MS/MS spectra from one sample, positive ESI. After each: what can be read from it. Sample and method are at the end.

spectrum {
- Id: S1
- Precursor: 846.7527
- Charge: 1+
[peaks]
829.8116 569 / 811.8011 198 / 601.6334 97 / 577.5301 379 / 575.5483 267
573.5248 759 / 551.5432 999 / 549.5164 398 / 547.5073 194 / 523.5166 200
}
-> Tentative composition C53H100NO6+. Eluted at 1650 s.

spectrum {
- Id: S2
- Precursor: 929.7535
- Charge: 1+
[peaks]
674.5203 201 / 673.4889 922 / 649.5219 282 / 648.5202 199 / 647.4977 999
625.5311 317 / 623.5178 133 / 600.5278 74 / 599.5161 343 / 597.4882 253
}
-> The ion is C59H102NaO6+. This scan alone may not settle the call. Eluted at 1650 s.

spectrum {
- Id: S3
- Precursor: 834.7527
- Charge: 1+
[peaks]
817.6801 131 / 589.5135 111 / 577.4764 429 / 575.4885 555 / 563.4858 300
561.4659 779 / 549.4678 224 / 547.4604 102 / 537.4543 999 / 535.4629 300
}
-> The ion is C52H100NO6+. This scan alone may not settle the call. Eluted at 1651 s.

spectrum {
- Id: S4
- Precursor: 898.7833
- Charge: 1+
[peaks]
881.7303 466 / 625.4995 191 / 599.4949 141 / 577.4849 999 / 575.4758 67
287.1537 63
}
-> The ion is C57H104NO6+. This scan alone may not settle the call. Eluted at 1654 s.

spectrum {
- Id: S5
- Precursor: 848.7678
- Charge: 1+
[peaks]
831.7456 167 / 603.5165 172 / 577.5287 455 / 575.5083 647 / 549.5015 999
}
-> The ion is C53H102NO6+. Eluted at 1655 s.

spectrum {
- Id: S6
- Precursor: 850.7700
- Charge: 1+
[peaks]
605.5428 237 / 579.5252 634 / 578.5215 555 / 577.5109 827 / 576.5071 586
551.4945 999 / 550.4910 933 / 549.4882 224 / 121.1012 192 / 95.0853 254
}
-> Small ions: 121.1012 C9H13+, 95.0853 C7H11+. Eluted at 1656 s.

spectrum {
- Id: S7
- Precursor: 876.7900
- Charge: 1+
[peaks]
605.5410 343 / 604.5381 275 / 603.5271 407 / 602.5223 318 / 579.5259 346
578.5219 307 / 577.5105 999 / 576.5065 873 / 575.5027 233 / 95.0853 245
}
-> Tentative composition C55H104NO6+. The selected precursor is its M+2 isotope peak. Eluted at 1657 s.

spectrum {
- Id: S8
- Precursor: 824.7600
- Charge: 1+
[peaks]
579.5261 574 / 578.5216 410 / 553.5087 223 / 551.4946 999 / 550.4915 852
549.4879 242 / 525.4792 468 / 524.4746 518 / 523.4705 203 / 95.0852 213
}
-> The ion is C51H100NO6+. The selected precursor is its M+2 isotope peak. Eluted at 1658 s.

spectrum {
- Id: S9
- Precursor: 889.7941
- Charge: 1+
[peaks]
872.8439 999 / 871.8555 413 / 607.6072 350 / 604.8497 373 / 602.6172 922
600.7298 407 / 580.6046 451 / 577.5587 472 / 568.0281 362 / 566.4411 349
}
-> Tentative composition C55H105N2O6+. Another ion of the same compound would help confirm this. Eluted at 1661 s.

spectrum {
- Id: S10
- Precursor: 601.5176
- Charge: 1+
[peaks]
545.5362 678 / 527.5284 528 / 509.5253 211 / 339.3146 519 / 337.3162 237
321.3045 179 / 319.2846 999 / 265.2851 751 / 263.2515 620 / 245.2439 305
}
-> Tentative composition C39H69O4+. This scan alone may not settle the call. Some main peaks are unassigned, so the spectrum may be mixed. Eluted at 1662 s.

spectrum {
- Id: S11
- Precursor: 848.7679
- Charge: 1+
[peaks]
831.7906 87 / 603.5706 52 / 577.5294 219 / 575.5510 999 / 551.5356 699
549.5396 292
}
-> The ion is C53H102NO6+. This scan alone may not settle the call. Eluted at 1665 s.

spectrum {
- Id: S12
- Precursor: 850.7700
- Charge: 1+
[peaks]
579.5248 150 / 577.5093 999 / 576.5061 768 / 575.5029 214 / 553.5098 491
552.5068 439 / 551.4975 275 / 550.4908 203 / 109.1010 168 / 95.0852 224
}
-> Small ions: 109.1010 C8H13+, 95.0852 C7H11+. Eluted at 1665 s.

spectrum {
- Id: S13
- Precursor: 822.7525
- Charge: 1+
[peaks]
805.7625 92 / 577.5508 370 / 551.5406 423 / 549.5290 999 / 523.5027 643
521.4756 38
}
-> The ion is C51H100NO6+. This scan alone may not settle the call. Eluted at 1665 s.

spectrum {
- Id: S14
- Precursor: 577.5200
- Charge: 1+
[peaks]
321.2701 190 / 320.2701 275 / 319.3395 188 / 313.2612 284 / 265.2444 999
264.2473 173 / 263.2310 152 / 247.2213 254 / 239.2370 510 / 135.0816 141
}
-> The ion is C37H69O4+. This scan alone may not settle the call. Eluted at 1666 s.

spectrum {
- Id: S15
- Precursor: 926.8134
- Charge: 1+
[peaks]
909.8177 999 C59H107NO5+• / 891.8010 105 C59H105NO4+• / 653.5886 45 C44H77O3+ / 629.5950 179 / 627.5938 568 C39H79O5+
603.5648 295 / 601.5560 134 C40H73O3+ / 599.5536 71 / 578.5734 76 / 577.5759 65
}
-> Tentative composition C59H108NO6+. Class: Glycerolipids. (p = 0.77). Eluted at 1667 s.

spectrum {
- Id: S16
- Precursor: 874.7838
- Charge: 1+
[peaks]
857.7591 517 C55H101O6+ / 839.7659 89 / 603.5438 121 / 601.5487 999 / 579.5576 48
577.5164 944 C37H69O4+ / 575.5240 769 C34H71O6+ / 573.5412 60 / 551.6176 43
}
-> The ion is C55H104NO6+. Class: Glycerolipids. (p = 1.00). Eluted at 1671 s.

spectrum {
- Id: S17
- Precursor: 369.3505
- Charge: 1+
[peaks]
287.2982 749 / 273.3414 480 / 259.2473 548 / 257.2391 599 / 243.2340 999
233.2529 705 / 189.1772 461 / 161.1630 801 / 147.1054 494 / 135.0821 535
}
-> Tentative composition C27H45+. This scan alone may not settle the call. Some main peaks are unassigned, so the spectrum may be mixed. Eluted at 1671 s.

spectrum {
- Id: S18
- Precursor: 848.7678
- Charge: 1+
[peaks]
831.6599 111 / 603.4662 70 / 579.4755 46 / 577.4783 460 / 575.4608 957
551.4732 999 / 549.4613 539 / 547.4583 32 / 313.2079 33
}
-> Tentative composition C53H102NO6+. Some main peaks are unassigned, so the spectrum may be mixed. Eluted at 1675 s.

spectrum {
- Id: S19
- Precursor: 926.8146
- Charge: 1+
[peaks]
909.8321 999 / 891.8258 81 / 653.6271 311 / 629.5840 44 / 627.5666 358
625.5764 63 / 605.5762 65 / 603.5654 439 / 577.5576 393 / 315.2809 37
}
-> The ion is C59H108NO6+. This scan alone may not settle the call. Eluted at 1677 s.

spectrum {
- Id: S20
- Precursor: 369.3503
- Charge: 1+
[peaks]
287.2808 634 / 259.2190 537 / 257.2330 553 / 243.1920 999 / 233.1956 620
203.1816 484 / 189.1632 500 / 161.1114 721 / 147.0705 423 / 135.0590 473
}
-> Tentative composition C27H45+. This scan alone may not settle the call. Some main peaks are unassigned, so the spectrum may be mixed. Eluted at 1681 s.

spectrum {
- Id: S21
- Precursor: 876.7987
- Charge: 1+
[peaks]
859.8826 117 / 603.6046 642 C41H79O2+ / 577.5922 999 C39H77O2+
}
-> C55H106NO6+; most likely C55H102O6 as [M+NH4]+. No structure assigned. Class: Glycerolipids. This scan alone may not settle the call. (p = 0.77). Eluted at 1681 s.

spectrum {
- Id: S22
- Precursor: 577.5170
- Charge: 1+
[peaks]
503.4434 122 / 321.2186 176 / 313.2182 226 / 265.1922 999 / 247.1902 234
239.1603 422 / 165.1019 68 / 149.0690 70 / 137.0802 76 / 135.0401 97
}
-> The ion is C37H69O4+. This scan alone may not settle the call. Some main peaks are unassigned, so the spectrum may be mixed. Eluted at 1685 s.

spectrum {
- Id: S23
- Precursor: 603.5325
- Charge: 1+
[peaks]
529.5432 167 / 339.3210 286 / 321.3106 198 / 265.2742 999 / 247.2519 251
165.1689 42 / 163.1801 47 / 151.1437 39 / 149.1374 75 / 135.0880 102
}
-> The ion is C39H71O4+. This scan alone may not settle the call. Some main peaks are unassigned, so the spectrum may be mixed. Eluted at 1685 s.

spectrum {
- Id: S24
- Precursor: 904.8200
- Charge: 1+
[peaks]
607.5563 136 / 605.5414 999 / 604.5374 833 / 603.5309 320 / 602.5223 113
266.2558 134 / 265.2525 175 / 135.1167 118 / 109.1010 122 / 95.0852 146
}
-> The ion is C57H108NO6+. The selected precursor is its M+2 isotope peak. Eluted at 1688 s.

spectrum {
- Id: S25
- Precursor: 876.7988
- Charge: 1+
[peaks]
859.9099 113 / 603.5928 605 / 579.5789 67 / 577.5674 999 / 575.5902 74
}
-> The ion is C55H106NO6+. This scan alone may not settle the call. Eluted at 1690 s.

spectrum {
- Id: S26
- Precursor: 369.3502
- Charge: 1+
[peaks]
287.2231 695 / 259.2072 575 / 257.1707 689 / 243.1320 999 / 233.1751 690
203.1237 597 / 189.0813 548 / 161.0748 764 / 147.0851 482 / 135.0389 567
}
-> The ion is C27H45+. This scan alone may not settle the call. Some main peaks are unassigned, so the spectrum may be mixed. Eluted at 1691 s.

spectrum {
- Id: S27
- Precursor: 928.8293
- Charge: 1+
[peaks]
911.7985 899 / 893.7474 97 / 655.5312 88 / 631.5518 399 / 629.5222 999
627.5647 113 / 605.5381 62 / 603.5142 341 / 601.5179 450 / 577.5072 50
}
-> Tentative composition C59H110NO6+. This scan alone may not settle the call. Eluted at 1691 s.

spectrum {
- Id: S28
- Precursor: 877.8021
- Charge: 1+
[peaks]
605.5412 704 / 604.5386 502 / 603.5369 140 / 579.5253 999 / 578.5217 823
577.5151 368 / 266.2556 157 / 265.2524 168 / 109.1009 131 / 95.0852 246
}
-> Tentative composition C55H106NO6+. The selected precursor is its M+1 isotope peak. Eluted at 1692 s.

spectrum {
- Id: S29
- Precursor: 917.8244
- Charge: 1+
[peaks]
900.8033 626 C57H106NO6+ / 899.5671 132 / 630.4777 982 / 618.5802 999 C40H76NO3+ / 617.5490 131 C40H73O4+
604.5504 409 C35H74NO6+ / 602.4609 454 / 601.5205 180 C39H69O4+ / 592.5329 362 / 355.4138 172
}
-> Tentative composition C57H109N2O6+. Another ion of the same compound would help confirm this. (p = 0.67). Eluted at 1693 s.

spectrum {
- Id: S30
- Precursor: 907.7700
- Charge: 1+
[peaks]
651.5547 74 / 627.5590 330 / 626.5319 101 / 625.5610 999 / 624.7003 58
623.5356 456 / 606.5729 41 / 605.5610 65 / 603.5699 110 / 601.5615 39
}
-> The ion is C57H104NaO6+. This scan alone may not settle the call. Eluted at 1693 s.

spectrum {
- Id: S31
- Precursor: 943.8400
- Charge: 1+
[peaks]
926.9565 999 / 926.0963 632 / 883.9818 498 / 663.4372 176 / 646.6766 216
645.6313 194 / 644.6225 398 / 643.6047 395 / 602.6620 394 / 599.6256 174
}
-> Tentative composition C59H111N2O6+. Another ion of the same compound would help confirm this. Eluted at 1694 s.

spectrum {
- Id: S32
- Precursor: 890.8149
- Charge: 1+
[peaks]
874.8627 201 / 618.6813 103 / 617.6064 59 / 604.5975 538 / 603.5831 235
592.6048 999 C39H78NO2+ / 591.6425 532 C41H83O+ / 590.6606 43 C41H84N+ / 578.5394 75 / 577.5880 48
}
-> Tentative composition C56H108NO6+. (p = 0.85). Eluted at 1696 s.

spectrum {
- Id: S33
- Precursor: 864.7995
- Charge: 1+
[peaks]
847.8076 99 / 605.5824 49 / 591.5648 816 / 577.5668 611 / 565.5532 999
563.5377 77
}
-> Tentative composition C54H106NO6+. This scan alone may not settle the call. Eluted at 1697 s.

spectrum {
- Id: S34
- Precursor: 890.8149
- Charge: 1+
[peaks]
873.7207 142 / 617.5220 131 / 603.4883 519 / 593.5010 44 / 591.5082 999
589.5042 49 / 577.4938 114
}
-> Tentative composition C56H108NO6+. Some main peaks are unassigned, so the spectrum may be mixed. Eluted at 1697 s.

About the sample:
Mass spectrometer: LTQ Velos ETD
Run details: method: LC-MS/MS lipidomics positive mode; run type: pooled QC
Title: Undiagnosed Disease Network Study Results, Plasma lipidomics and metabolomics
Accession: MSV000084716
